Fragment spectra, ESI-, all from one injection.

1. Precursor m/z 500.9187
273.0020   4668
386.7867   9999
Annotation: Likely inorganic or metal-containing ion. A better scan would help confirm this. (p = 0.78). Retention 4.9 min. Collision energy 35.

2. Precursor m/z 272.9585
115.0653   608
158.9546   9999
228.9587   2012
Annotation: Likely inorganic or metal-containing ion. (p = 0.65). Retention 4.9 min. Collision energy 35.

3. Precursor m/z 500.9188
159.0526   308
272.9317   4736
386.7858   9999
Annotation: Likely inorganic or metal-containing ion. A better scan would help confirm this. (p = 0.78). Retention 4.9 min. Collision energy 35.

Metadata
Listed for the study as a whole: Jatropha curcas, blank sample
MS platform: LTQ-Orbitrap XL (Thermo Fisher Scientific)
Run details: organism: Jatropha curcas; dev stage: stage 2; isolate: KDRI2022_SE15_JC0002
Title: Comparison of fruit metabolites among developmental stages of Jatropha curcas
